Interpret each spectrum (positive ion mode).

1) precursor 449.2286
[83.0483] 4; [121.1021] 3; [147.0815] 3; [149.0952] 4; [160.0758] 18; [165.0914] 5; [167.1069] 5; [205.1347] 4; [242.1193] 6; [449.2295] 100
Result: By mass alone: 167.1069 C10H15O2+, 165.0914 C10H13O2+. RT 2.2 min.

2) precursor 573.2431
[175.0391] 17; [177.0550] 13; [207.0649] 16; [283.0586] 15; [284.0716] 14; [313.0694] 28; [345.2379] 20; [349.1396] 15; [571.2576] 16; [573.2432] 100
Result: Ion formula probably C29H37N2O10+. This scan alone may not settle the call. RT 2.3 min.
Assigned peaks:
- m/z 573.2432 C29H37N2O10+ (precursor)
- m/z 349.1396 C17H21N2O6+
- m/z 313.0694 C17H13O6+
- m/z 284.0716 C19H10NO2+
- m/z 283.0586 C16H11O5+
- m/z 207.0649 C11H11O4+
- m/z 177.0550 C10H9O3+
- m/z 175.0391 C10H7O3+

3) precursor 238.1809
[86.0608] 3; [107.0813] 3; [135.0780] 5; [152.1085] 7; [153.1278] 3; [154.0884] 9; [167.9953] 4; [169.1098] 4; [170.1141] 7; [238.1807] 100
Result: Ion formula C14H24NO2+; adduct and structure open. This scan alone may not settle the call. RT 2.8 min.

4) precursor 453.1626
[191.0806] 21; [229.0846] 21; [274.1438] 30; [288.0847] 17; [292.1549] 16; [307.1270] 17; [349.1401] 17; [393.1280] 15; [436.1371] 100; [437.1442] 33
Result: Formula candidates: C20H29N4O4S2+ (92% of fragment height); C22H26N2NaO7+ (88% of fragment height). RT 2.9 min.

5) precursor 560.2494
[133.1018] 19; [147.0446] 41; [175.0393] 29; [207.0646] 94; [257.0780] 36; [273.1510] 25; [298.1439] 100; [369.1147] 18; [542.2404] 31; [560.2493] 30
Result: By mass alone: 133.1018 C10H13+. RT 3.4 min.

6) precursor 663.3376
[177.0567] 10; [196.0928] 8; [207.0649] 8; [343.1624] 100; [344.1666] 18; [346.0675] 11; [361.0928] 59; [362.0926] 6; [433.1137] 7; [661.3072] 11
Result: Ion formula probably C34H48N4NaO8+. Another ion of the same compound would help confirm this. RT 3.4 min.
Assigned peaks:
- m/z 196.0928 C5H14N3O5+

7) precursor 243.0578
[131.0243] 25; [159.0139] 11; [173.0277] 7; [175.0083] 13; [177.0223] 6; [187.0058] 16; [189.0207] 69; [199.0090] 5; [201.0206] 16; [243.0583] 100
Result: Likely calcium adduct ion: CaC12H13NO2+. RT 3.5 min.

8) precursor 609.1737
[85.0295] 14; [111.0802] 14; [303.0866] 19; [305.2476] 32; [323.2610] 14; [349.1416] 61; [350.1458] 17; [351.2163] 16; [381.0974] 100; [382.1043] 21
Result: By mass alone: 111.0802 C7H11O+. RT 4.2 min.

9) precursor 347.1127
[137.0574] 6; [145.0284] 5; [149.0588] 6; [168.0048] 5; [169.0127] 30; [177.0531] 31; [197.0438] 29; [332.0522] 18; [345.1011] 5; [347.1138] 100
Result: Likely formula C18H18O7 ([M+H]+, ion C18H19O7+). Class: Flavonoids. RT 4.2 min.
Possible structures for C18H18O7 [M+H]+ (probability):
- 3',5-Dihydroxy-4',6,7-trimethoxyflavanone, COc1ccc(C2CC(=O)c3c(cc(OC)c(OC)c3O)O2)cc1O, p=0.18
- COc1ccc(C2CC(=O)c3c(cc(OC)c(O)c3OC)O2)cc1O, p=0.17
- Agestricin D, COc1cc(C2CC(=O)c3c(cc(OC)c(O)c3OC)O2)ccc1O, p=0.05
- 5,3'-Dihydroxy-7,8,4'-trimethoxyflavanone, COc1ccc(C2CC(=O)c3c(O)cc(OC)c(OC)c3O2)cc1O, p=0.04
- 5,2'-Dihydroxy-7,8,6'-trimethoxyflavanone, COc1cc(O)c2c(c1OC)OC(c1c(O)cccc1OC)CC2=O, p=0.04
- other, p=0.52
Assigned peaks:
- m/z 347.1138 C18H19O7+ (precursor)
- m/z 197.0438 C9H9O5+ (C9H10O2 lost)
- m/z 169.0127 C7H5O5+ (C11H14O2 lost)
- m/z 168.0048 C7H4O5+•
- m/z 149.0588 C9H9O2+ (C9H10O5 lost)
- m/z 145.0284 C9H5O2+

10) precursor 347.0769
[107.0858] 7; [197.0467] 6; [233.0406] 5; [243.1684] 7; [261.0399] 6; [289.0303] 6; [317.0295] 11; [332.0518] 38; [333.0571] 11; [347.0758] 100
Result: Likely formula C17H14O8 ([M+H]+, ion C17H15O8+). Class: Flavonoids. RT 4.2 min.
Assigned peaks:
- m/z 347.0758 C17H15O8+ (precursor)
- m/z 332.0518 C16H12O8+•
- m/z 317.0295 C15H9O8+ (C2H6 lost)
- m/z 261.0399 C13H9O6+ (C4H6O2 lost)

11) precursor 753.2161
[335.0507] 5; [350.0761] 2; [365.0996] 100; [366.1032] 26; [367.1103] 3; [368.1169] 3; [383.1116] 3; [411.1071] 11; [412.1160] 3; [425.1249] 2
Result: Formula candidates: C39H38NaO14+ (94% of fragment height). RT 5.3 min.

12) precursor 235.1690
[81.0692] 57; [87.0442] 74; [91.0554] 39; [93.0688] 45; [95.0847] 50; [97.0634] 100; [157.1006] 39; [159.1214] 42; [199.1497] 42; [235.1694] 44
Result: Ion formula C15H23O2+; adduct and structure open. RT 6.0 min.

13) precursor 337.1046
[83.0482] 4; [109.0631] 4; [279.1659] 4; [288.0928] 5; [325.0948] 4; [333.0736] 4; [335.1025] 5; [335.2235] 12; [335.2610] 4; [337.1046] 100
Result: No annotation. RT 6.3 min.

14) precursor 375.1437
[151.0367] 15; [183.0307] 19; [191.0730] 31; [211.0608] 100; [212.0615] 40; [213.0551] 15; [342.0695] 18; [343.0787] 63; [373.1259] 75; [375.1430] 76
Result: Likely formula C20H22O7 ([M+H]+, ion C20H23O7+). RT 6.5 min.

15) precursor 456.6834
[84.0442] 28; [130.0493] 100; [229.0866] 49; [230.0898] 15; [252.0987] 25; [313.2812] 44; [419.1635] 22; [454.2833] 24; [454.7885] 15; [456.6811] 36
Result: By mass alone: 130.0493 C5H8NO3+, 84.0442 C4H6NO+. RT 7.1 min.

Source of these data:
Sample origin: Citrus sinensis
Instrument: maXis 4G
Preparation in this study: Leaves extracted with ethanol; LC-MS on a maXis 4G QTOF mass spectrometer.
Method: maXis 4G LC-MS
Material: leaf
Extract: ethanol
Project: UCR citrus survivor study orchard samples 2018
